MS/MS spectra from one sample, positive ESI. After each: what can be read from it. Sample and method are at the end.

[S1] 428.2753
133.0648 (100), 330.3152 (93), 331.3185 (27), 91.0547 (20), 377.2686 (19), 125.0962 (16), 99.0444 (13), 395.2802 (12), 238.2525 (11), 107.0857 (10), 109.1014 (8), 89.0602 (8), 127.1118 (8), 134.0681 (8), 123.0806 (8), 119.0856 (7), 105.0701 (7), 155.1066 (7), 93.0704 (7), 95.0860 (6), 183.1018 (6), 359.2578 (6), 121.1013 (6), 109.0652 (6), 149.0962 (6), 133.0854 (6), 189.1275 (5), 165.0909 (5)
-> By mass alone: 155.1066 C9H15O2+, 149.0962 C10H13O+, 127.1118 C8H15O+, 125.0962 C8H13O+, 123.0806 C8H11O+, 121.1013 C9H13+, 119.0856 C9H11+, 109.1014 C8H13+, 109.0652 C7H9O+, 107.0857 C8H11+, 105.0701 C8H9+, 99.0444 C5H7O2+, 95.0860 C7H11+, 93.0704 C7H9+, 91.0547 C7H7+, 89.0602 C4H9O2+. RT 247 s.

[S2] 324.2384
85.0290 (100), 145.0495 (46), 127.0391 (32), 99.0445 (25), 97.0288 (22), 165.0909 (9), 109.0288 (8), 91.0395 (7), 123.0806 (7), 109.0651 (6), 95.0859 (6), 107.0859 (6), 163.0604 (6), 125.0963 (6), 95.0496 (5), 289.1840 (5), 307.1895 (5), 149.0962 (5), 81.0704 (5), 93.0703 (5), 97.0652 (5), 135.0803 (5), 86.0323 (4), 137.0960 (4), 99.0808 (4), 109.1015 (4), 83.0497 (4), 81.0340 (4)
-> By mass alone: 123.0806 C8H11O+, 109.0651 C7H9O+, 109.0288 C6H5O2+, 107.0859 C8H11+, 99.0445 C5H7O2+, 97.0288 C5H5O2+, 95.0859 C7H11+, 95.0496 C6H7O+, 91.0395 C3H7O3+, 85.0290 C4H5O2+. RT 234 s.

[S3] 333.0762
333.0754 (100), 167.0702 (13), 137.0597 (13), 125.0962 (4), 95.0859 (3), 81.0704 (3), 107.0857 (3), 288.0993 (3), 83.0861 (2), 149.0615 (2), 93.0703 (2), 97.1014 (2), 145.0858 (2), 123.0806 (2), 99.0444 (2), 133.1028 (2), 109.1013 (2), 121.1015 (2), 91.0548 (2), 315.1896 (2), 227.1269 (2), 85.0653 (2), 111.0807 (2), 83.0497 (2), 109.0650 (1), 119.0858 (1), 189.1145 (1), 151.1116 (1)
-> Ion formula probably C20H13O5+. The call may need more than this one scan. RT 238 s.

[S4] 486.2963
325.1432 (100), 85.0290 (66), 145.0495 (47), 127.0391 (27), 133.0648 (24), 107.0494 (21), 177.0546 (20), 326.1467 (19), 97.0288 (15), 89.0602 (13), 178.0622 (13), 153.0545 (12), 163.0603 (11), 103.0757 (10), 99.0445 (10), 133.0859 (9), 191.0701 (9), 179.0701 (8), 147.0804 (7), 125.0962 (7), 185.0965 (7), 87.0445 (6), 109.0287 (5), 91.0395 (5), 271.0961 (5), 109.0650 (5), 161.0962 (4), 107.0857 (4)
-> By mass alone: 127.0391 C6H7O3+, 125.0962 C8H13O+, 109.0287 C6H5O2+, 107.0494 C7H7O+, 103.0757 C5H11O2+, 99.0445 C5H7O2+, 97.0288 C5H5O2+, 91.0395 C3H7O3+, 89.0602 C4H9O2+, 87.0445 C4H7O2+, 85.0290 C4H5O2+. Candidate ion formulas, none certain: C27H40N3O5+ 0.37. RT 222 s.

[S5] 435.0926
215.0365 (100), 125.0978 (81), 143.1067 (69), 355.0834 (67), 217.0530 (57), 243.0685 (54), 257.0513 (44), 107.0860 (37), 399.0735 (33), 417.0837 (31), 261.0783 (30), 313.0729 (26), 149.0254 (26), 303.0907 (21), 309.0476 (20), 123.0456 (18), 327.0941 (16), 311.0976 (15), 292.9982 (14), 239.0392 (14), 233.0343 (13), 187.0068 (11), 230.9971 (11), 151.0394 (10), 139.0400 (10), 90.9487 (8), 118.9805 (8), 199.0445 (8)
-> Precursor loses H2O to 417.0837, 2 H2O to 399.0735. By mass alone: 143.1067 C8H15O2+, 107.0860 C8H11+. RT 59 s.

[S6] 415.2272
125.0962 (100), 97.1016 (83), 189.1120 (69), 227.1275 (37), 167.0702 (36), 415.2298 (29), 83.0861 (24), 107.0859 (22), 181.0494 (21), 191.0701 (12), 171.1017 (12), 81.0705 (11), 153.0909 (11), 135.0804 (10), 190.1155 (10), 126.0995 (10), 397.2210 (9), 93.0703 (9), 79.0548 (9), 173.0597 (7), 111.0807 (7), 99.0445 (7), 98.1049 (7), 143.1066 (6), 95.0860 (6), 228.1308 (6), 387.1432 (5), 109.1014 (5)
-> By mass alone: 171.1017 C9H15O3+, 143.1066 C8H15O2+, 135.0804 C9H11O+, 125.0962 C8H13O+, 111.0807 C7H11O+, 109.1014 C8H13+, 107.0859 C8H11+, 99.0445 C5H7O2+, 97.1016 C7H13+, 95.0860 C7H11+, 93.0703 C7H9+, 83.0861 C6H11+, 81.0705 C6H9+, 79.0548 C6H7+. RT 237 s.

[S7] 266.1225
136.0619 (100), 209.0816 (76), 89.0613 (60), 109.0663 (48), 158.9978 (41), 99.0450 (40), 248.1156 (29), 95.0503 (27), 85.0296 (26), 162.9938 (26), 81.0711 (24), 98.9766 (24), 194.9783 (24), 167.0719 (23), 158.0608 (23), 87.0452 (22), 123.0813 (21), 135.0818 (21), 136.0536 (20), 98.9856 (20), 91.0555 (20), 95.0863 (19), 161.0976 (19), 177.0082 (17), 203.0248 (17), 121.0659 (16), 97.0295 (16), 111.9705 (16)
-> By mass alone: 95.0863 C7H11+. RT 51 s.

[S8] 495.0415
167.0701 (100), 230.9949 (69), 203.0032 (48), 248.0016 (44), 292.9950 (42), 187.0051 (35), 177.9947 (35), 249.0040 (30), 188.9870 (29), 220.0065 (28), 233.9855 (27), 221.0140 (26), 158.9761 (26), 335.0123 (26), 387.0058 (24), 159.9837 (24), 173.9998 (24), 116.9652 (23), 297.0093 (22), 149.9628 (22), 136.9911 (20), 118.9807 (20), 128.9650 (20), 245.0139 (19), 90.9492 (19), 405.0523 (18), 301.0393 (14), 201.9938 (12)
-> Reads as calcium adduct ion (CaC14H20N4O11Cl+). Estimated probability 0.53. RT 58 s.

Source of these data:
Listed for the study as a whole: Homo sapiens, environmental samples
Acquired on: Orbitrap (Q-Exactive)
Study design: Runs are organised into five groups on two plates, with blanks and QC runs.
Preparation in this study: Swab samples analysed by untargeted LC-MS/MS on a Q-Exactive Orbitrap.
Material: swab
Accession: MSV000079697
